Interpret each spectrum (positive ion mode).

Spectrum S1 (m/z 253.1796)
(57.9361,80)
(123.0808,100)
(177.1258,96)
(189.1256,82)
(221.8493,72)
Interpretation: Ion formula C15H25O3+; adduct and structure open. The spectrum may be mixed. Eluted at 165 s. Collision energy 30.

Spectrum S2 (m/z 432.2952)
(88.1118,100) C5H14N+
(97.0650,31) C6H9O+
(113.0601,28) C6H9O2+
(119.0852,62) C9H11+
(217.9958,26)
(430.7284,28)
Interpretation: Tentative composition C22H42NO7+. This scan alone may not settle the call. The spectrum may be mixed. Eluted at 166 s. Collision energy 30.

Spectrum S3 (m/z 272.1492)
(58.9603,20)
(75.9858,20)
(111.0440,74) C6H7O2+
(142.8748,22)
(167.1059,100) C10H15O2+
(181.8355,22)
(198.9677,23)
(237.1138,25)
Interpretation: Ion C13H22NO5+, likely [M+NH4]+ of C13H18O5; structure open. This scan alone may not settle the call. The spectrum may be mixed. Eluted at 165 s. Collision energy 30.

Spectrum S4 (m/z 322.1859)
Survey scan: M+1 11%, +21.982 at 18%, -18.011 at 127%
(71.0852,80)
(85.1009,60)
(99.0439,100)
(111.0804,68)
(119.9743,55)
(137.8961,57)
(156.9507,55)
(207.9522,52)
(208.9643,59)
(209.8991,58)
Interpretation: Tentative composition C14H28NO7+. This ion alone may not settle the call. Eluted at 164 s. Collision energy 30.

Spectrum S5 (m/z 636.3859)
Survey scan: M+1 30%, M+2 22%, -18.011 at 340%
(142.1553,4)
(184.0731,100) C5H15NO4P+
(310.8904,4)
(571.1467,4)
(589.8639,5)
(636.3845,4) precursor
Interpretation: Tentative composition C31H59NO10P+. Eluted at 165 s. Collision energy 30.

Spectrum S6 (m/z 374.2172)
(74.0962,71) C4H12N+
(88.1119,78) C5H14N+
(113.0597,57) C6H9O2+
(123.0799,65) C8H11O+
(169.0863,100) C9H13O3+
Interpretation: Tentative composition C18H32NO7+. This scan alone may not settle the call. The spectrum may be mixed. Eluted at 166 s. Collision energy 30.

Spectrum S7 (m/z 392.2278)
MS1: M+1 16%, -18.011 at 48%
(88.1120,100) C5H14N+
(97.0646,41) C6H9O+
(99.0439,34) C5H7O2+
(101.0590,33) C5H9O2+
(149.0237,54) C8H5O3+
Interpretation: Tentative composition C18H34NO8+. Eluted at 164 s. Collision energy 30.

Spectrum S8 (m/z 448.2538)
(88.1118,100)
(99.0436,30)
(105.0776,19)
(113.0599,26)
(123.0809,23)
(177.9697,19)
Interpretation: Low-mass fragments fit 113.0599 C6H9O2+, 99.0436 C5H7O2+, 88.1118 C5H14N+. The spectrum may be mixed. Eluted at 165 s. Collision energy 30.

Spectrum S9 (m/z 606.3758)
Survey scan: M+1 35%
(86.0960,2)
(101.9072,1)
(124.8320,2)
(184.0731,100) C5H15NO4P+
(216.1206,2)
(533.7875,1)
(606.3789,4) precursor
Interpretation: A weak lead: PC 22:2;O, C30H56NO9P, [M+H]+. Eluted at 166 s. Collision energy 30.

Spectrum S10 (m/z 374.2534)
(88.1119,100) C5H14N+
(97.0647,49) C6H9O+
(99.0815,48)
(161.0138,49)
(200.9186,42)
Interpretation: Tentative composition C19H36NO6+. This scan alone may not settle the call. The spectrum may be mixed. Eluted at 164 s. Collision energy 30.

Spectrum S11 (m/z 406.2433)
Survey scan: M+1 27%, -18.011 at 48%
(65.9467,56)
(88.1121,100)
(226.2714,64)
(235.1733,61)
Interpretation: Tentative composition C19H36NO8+. This scan alone may not settle the call. Eluted at 166 s. Collision energy 30.

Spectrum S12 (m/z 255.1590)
(111.0444,67) C6H7O2+
(114.8772,72)
(123.0800,81) C8H11O+
(183.8618,73)
(191.1071,100) C12H15O2+ loss of C2H8O2
(216.7621,73)
Interpretation: Tentative composition C14H23O4+. The spectrum may be mixed. Eluted at 164 s. Collision energy 30.

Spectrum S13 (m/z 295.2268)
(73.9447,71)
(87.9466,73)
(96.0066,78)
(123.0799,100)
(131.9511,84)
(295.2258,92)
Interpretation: Ion formula C18H31O3+; adduct and structure open. This scan alone may not settle the call. The spectrum may be mixed. Eluted at 165 s. Collision energy 30.

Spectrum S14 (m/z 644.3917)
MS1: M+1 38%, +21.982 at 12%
(86.0964,3)
(88.1120,5) C5H14N+
(113.0978,1)
(133.0853,2)
(184.0521,3)
(184.0731,100) C5H15NO4P+
(644.3860,4) precursor
Interpretation: Tentative composition C33H59NO9P+. This ion alone may not settle the call. Eluted at 164 s. Collision energy 30.

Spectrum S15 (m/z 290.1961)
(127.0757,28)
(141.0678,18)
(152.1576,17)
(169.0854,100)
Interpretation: Tentative composition C14H28NO5+. Some main peaks are unassigned, so the spectrum may be mixed. The spectrum may be mixed. Eluted at 165 s. Collision energy 30.

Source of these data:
Organism: Caenorhabditis elegans
Instrument: Thermo Orbitrap ID-X Tribrid
Study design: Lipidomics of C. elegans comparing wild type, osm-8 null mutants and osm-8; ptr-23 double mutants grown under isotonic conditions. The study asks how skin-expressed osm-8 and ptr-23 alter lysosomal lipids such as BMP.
This injection: medium: NGM plates with OP50, 51 mM NaCl; method: positive mode lipidomics, C18; material: whole worms (day 1 adults); genotype: osm-8(dr170) mutant; time: day 1 adult
Data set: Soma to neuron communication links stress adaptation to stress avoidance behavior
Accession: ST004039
